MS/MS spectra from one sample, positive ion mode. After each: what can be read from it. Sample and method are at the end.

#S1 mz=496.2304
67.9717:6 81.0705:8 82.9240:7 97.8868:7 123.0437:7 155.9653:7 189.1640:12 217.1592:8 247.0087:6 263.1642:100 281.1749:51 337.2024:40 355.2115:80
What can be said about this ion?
Losses from the precursor: C2H8NO4P to 355.2115. Small ions: 81.0705 C6H9+. Formula candidates: C26H35NNaO7+ 0.44. RT = 316 s

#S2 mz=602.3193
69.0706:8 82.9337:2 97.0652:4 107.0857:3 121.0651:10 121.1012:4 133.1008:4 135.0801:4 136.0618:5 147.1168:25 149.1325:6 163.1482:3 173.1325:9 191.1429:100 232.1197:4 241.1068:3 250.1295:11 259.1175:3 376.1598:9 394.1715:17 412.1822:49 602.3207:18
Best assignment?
Ion formula probably C29H48NO12+. A better scan would help confirm this. (p = 0.88). RT = 318 s.
Assigned peaks: 602.3207: C29H48NO12+ (precursor); 412.1822: C16H30NO11+; 394.1715: C16H28NO10+; 376.1598: C16H26NO9+; 250.1295: C10H20NO6+; 191.1429: C13H19O+; 173.1325: C13H17+; 149.1325: C11H17+; 147.1168: C11H15+; 121.0651: C8H9O+; 97.0652: C6H9O+; 69.0706: C5H9+

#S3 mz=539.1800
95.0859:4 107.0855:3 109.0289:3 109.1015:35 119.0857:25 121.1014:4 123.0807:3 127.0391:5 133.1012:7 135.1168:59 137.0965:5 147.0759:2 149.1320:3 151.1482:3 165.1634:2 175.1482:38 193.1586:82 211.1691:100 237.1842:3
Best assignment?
Ion formula probably C22H35O13S+. Class: Fatty Acyls. (p = 0.81). RT = 322 s.
Assigned peaks: 211.1691: C13H23O2+; 193.1586: C13H21O+; 175.1482: C13H19+; 137.0965: C9H13O+; 135.1168: C10H15+; 133.1012: C10H13+; 127.0391: C6H7O3+; 121.1014: C9H13+; 119.0857: C9H11+; 109.1015: C8H13+; 95.0859: C7H11+

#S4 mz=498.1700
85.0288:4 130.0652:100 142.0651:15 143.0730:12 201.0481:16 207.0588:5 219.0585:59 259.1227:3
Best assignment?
Ion formula probably C25H28N3O6S+. (p = 0.77). RT = 324 s.
Assigned peaks: 219.0585: C11H11N2OS+; 207.0588: C10H11N2OS+; 201.0481: C11H9N2S+; 143.0730: C10H9N+•; 142.0651: C10H8N+; 130.0652: C9H8N+

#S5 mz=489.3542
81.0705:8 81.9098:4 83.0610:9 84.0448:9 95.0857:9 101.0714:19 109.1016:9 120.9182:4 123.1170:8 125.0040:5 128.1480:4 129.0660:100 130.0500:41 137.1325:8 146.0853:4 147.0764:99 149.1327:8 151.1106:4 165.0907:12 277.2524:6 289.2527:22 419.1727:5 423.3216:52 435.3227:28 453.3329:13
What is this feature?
Ion formula probably C25H49N2O7+. This ion alone may not settle the call. (p = 0.75). RT = 325 s.
Assigned peaks: 453.3329: C25H45N2O5+ (2 H2O lost); 435.3227: C25H43N2O4+ (3 H2O lost); 423.3216: C24H43N2O4+ (CH6O3 lost); 277.2524: C19H33O+; 165.0907: C10H13O2+; 149.1327: C11H17+; 147.0764: C5H11N2O3+; 137.1325: C10H17+; 130.0500: C5H8NO3+; 129.0660: C5H9N2O2+; 123.1170: C9H15+; 109.1016: C8H13+; 101.0714: C4H9N2O+; 95.0857: C7H11+; 84.0448: C4H6NO+; 83.0610: C4H7N2+; 81.0705: C6H9+

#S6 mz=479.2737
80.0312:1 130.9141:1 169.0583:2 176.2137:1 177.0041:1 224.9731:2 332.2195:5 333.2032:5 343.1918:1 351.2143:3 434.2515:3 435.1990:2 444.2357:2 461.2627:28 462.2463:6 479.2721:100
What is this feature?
Losses from the precursor: NH3 to 462.2463, H2O to 461.2627, CH3NO to 434.2515. RT = 330 s

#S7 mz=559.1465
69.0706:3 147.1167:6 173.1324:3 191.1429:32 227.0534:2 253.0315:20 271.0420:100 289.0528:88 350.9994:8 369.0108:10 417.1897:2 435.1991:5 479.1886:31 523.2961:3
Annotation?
Ion formula probably C27H27O13+. A better scan would help confirm this. Much of the strong signal is not assigned to this ion. RT = 331 s

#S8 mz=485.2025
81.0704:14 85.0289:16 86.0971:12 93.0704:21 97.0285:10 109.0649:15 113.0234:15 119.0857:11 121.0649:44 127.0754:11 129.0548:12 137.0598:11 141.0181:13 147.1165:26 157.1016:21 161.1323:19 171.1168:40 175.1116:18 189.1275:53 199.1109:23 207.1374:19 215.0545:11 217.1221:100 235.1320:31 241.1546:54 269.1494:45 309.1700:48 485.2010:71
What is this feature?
Losses from the precursor: C6H8O6 to 309.1700. Small ions: 171.1168 C13H15+, 161.1323 C12H17+, 157.1016 C12H13+, 147.1165 C11H15+, 129.0548 C6H9O3+, 121.0649 C8H9O+, 119.0857 C9H11+, 113.0234 C5H5O3+, 109.0649 C7H9O+, 97.0285 C5H5O2+, 93.0704 C7H9+, 86.0971 C5H12N+, 85.0289 C4H5O2+, 81.0704 C6H9+. Formula candidates: C24H29N4O7+ 0.24. RT = 334 s

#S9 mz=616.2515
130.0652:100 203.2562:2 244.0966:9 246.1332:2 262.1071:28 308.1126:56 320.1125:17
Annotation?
Small ions: 130.0652 C9H8N+. Possible markers: 130.0652 (indole methylene). Formula candidates: C33H39NNaO9+ 0.17. RT = 339 s

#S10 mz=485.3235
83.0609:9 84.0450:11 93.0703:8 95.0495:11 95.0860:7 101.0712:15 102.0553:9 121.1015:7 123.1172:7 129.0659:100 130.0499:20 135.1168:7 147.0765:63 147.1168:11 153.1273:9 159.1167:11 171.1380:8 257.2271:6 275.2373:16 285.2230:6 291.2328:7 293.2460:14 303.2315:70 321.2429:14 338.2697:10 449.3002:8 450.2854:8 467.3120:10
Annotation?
Ion C25H45N2O7+, likely [M+H]+ of C25H44N2O7; structure open. Class: Carboxylic acids and derivatives. (p = 0.83). RT = 341 s.
Assigned peaks: 467.3120: C25H43N2O6+ (H2O lost); 450.2854: C25H40NO6+ (H2O + NH3 lost); 449.3002: C25H41N2O5+ (2 H2O lost); 338.2697: C20H36NO3+; 321.2429: C20H33O3+; 303.2315: C20H31O2+; 291.2328: C19H31O2+; 275.2373: C19H31O+; 257.2271: C19H29+; 171.1380: C10H19O2+; 159.1167: C12H15+; 153.1273: C10H17O+; 147.1168: C11H15+; 147.0765: C5H11N2O3+; 135.1168: C10H15+; 130.0499: C5H8NO3+; 129.0659: C5H9N2O2+; 123.1172: C9H15+; 121.1015: C9H13+; 102.0553: C4H8NO2+; 101.0712: C4H9N2O+; 95.0860: C7H11+; 95.0495: C6H7O+; 93.0703: C7H9+; 84.0450: C4H6NO+; 83.0609: C4H7N2+

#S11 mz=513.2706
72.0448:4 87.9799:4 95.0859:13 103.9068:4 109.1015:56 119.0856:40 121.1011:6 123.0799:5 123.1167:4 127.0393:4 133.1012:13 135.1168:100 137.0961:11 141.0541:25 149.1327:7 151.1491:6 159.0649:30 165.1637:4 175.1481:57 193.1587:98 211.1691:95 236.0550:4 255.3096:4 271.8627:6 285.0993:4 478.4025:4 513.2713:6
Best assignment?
Ion formula probably C26H41O10+. A better scan would help confirm this. (p = 0.84). RT = 364 s.
Assigned peaks: 513.2713: C26H41O10+ (precursor); 211.1691: C13H23O2+; 193.1587: C13H21O+; 175.1481: C13H19+; 165.1637: C12H21+; 159.0649: C7H11O4+; 151.1491: C11H19+; 149.1327: C11H17+; 141.0541: C7H9O3+; 137.0961: C9H13O+; 135.1168: C10H15+; 133.1012: C10H13+; 127.0393: C6H7O3+; 123.1167: C9H15+; 123.0799: C8H11O+; 121.1011: C9H13+; 119.0856: C9H11+; 109.1015: C8H13+; 95.0859: C7H11+

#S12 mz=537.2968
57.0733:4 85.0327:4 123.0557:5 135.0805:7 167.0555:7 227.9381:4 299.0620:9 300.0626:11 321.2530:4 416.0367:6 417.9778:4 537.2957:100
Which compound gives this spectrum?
Ion formula probably C29H43O9+. The selected precursor is its M+2 isotope peak. RT = 379 s

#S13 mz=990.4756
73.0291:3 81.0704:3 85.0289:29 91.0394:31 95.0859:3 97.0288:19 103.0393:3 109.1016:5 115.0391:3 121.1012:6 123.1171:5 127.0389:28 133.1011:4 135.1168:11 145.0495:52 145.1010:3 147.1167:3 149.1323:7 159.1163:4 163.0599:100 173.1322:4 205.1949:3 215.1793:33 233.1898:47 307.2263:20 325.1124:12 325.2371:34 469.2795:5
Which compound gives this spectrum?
Small ions: 149.1323 C11H17+, 135.1168 C10H15+, 121.1012 C9H13+, 97.0288 C5H5O2+, 91.0394 C3H7O3+, 85.0289 C4H5O2+. RT = 386 s

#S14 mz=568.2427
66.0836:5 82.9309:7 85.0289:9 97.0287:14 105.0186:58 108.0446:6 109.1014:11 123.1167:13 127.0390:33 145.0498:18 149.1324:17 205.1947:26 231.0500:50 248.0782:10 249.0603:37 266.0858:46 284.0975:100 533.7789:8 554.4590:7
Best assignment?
Ion formula probably C24H42NO12S+. (p = 0.71). RT = 391 s.
Assigned peaks: 284.0975: C9H18NO9+; 266.0858: C13H16NO3S+; 249.0603: C9H13O8+; 231.0500: C9H11O7+; 205.1947: C15H25+; 149.1324: C11H17+; 145.0498: C6H9O4+; 127.0390: C6H7O3+; 123.1167: C9H15+; 109.1014: C8H13+; 105.0186: C3H5O4+; 97.0287: C5H5O2+; 85.0289: C4H5O2+

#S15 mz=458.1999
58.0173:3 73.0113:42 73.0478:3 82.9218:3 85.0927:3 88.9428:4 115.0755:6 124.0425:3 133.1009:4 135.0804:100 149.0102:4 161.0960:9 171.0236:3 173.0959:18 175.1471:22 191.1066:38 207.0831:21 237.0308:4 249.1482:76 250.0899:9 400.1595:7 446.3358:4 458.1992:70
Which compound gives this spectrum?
Ion formula probably C19H33NNaO10+. This ion alone may not settle the call. (p = 0.62). RT = 396 s.
Assigned peaks: 458.1992: C19H33NNaO10+ (precursor); 250.0899: C7H17NNaO7+; 249.1482: C15H21O3+; 191.1066: C12H15O2+; 173.0959: C12H13O+; 161.0960: C11H13O+; 135.0804: C9H11O+; 115.0755: C6H11O2+

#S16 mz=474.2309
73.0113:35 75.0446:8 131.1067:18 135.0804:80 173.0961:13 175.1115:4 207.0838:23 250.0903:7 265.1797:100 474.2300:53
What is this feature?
Formula candidates: C26H36NO5S+ 0.80. Assuming C26H36NO5S+: assigned ions: 265.1797 C16H25O3+, 250.0903 C13H16NO2S+, 207.0838 C12H15OS+, 175.1115 C12H15O+, 173.0961 C12H13O+, 135.0804 C9H11O+, 131.1067 C7H15O2+, 75.0446 C3H7O2+, 73.0113 C3H5S+. RT = 398 s

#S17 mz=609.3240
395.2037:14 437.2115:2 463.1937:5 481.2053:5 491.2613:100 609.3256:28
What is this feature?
Ion formula probably C30H50NaO11+. This ion alone may not settle the call. (p = 0.85). RT = 439 s.
Assigned peaks: 609.3256: C30H50NaO11+ (precursor); 491.2613: C25H40NaO8+; 481.2053: C22H34NaO10+; 463.1937: C22H32NaO9+; 395.2037: C19H32NaO7+

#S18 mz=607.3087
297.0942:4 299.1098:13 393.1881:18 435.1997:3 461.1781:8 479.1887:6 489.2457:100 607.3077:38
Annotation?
Ion formula probably C30H48NaO11+. (p = 0.66). RT = 441 s.
Assigned peaks: 607.3077: C30H48NaO11+ (precursor); 489.2457: C25H38NaO8+; 479.1887: C22H32NaO10+; 461.1781: C22H30NaO9+; 393.1881: C19H30NaO7+; 299.1098: C12H20NaO7+; 297.0942: C12H18NaO7+

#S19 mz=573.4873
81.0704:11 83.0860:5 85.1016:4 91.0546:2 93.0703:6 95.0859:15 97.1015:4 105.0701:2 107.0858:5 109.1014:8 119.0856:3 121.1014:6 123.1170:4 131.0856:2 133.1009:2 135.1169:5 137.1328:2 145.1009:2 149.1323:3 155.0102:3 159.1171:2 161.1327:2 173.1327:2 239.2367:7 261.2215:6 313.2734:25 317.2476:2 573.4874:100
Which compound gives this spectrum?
Ion formula probably C37H65O4+. (p = 0.81). RT = 446 s.
Assigned peaks: 573.4874: C37H65O4+ (precursor); 317.2476: C21H33O2+; 313.2734: C19H37O3+; 261.2215: C18H29O+; 239.2367: C16H31O+; 173.1327: C13H17+; 161.1327: C12H17+; 159.1171: C12H15+; 149.1323: C11H17+; 145.1009: C11H13+; 137.1328: C10H17+; 135.1169: C10H15+; 133.1009: C10H13+; 131.0856: C10H11+; 123.1170: C9H15+; 121.1014: C9H13+; 119.0856: C9H11+; 109.1014: C8H13+; 107.0858: C8H11+; 105.0701: C8H9+; 97.1015: C7H13+; 95.0859: C7H11+; 93.0703: C7H9+; 91.0546: C7H7+; 85.1016: C6H13+; 83.0860: C6H11+; 81.0704: C6H9+

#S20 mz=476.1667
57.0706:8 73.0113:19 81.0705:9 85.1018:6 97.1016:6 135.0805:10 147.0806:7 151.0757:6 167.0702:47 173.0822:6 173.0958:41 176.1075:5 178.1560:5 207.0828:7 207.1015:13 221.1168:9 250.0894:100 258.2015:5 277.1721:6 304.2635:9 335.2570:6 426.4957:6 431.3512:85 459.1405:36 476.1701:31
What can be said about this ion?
Losses from the precursor: NH3 to 459.1405. Small ions: 97.1016 C7H13+, 85.1018 C6H13+, 81.0705 C6H9+, 57.0706 C4H9+. RT = 458 s

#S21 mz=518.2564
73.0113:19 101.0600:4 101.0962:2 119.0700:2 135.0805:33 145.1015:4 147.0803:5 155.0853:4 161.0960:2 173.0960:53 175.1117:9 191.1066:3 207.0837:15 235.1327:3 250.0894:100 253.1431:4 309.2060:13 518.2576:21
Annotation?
Formula candidates: C28H40NO6S+ 0.72. Assuming C28H40NO6S+: assigned ions: 309.2060 C18H29O4+, 250.0894 C13H16NO2S+, 207.0837 C12H15OS+, 175.1117 C12H15O+, 173.0960 C12H13O+, 155.0853 C12H11+, 147.0803 C10H11O+, 145.1015 C11H13+, 135.0805 C9H11O+, 73.0113 C3H5S+. RT = 474 s

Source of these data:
Organism: Brassica oleracea
MS platform: Orbitrap Fusion
Study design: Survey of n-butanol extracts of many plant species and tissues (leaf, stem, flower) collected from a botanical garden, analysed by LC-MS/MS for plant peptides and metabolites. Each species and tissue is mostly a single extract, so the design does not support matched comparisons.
Material: leaf
Setting: botanical garden, adult live plants
Project: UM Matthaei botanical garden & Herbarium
Keywords: Plant peptides
